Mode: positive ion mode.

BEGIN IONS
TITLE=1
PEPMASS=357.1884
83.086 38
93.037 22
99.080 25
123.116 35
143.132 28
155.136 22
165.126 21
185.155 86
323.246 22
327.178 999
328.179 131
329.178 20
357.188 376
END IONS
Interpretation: Ranked ion formulas (unconfirmed): C22H29O2S+, score 0.55. Losses from the precursor: CH2O to 327.178. It comes off at 7.0 min.

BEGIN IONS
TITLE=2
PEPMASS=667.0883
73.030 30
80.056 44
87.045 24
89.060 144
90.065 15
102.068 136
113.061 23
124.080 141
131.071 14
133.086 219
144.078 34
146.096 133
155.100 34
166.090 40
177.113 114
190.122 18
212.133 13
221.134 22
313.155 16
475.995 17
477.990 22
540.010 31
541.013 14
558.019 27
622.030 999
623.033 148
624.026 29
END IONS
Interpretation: Losses from the precursor: C2H7N to 622.030. By mass alone: 146.096 C10H12N+, 133.086 C6H13O3+, 89.060 C4H9O2+. Possible markers: 133.086 (polyethylene glycol unit). It comes off at 4.5 min.

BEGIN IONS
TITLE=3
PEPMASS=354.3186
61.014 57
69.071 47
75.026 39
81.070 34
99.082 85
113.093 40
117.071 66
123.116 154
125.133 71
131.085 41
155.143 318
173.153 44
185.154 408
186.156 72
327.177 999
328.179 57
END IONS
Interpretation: By mass alone: 125.133 C9H17+, 123.116 C9H15+. It comes off at 7.0 min.

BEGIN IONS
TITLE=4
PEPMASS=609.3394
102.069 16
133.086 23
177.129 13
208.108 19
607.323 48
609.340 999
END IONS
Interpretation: Best ion formula, uncertain: C34H50NaO8+. It comes off at 4.8 min.

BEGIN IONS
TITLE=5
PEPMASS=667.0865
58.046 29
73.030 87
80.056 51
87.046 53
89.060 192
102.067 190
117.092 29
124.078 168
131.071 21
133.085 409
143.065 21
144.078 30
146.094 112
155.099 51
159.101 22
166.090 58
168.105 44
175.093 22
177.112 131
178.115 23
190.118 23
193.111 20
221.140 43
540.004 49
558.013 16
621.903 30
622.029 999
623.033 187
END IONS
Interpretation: Losses from the precursor: C2H7N to 622.029. By mass alone: 89.060 C4H9O2+. Possible markers: 89.060 (polyethylene glycol unit). It comes off at 6.0 min.

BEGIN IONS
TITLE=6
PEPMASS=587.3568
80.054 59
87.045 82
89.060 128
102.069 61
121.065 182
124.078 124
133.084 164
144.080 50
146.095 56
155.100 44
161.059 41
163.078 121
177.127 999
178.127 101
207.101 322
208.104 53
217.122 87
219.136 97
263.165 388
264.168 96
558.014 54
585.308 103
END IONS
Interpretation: Ion C34H51O8+, likely [M+H]+ of C34H50O8; structure open. Class: Benzene and substituted derivatives. Confidence 0.92. It comes off at 3.7 min.
Ranked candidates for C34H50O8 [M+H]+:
  Cc1cc(CCC(=O)OCCOCCOCCOC(=O)CCc2cc(C)c(O)c(C(C)(C)C)c2)cc(C(C)(C)C)c1O: 0.30
  not listed: 0.70
Peak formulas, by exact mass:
  m/z 263.165 C16H23O3+
  m/z 217.122 C14H17O2+
  m/z 207.101 C12H15O3+
  m/z 177.127 C12H17O+
  m/z 161.059 C10H9O2+
  m/z 121.065 C8H9O+
  m/z 87.045 C4H7O2+

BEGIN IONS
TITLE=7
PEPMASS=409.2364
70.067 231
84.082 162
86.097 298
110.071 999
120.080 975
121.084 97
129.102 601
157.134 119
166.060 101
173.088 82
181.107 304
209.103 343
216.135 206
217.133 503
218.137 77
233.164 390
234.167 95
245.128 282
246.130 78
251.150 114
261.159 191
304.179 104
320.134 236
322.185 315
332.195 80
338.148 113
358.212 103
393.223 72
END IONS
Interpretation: By mass alone: 157.134 C8H17N2O+, 120.080 C8H10N+, 110.071 C5H8N3+, 86.097 C5H12N+. Possible markers: 120.080 (phenylalanine immonium), 110.071 (histidine immonium), 86.097 (leucine or isoleucine immonium). It comes off at 4.0 min.

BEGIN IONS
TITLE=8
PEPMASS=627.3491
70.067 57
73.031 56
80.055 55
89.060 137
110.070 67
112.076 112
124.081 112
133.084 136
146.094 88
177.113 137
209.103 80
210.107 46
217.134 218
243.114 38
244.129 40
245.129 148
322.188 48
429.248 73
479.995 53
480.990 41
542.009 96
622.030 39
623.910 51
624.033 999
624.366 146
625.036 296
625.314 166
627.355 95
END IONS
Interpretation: By mass alone: 112.076 C6H10NO+, 89.060 C4H9O2+. It comes off at 4.2 min.

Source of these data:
Instrument: maXis
Sample metadata: run type: blank; method: C18 RP-UHPLC, positive mode, maXis Impact
Project: GFOP - Food - Plate8 normalLQ
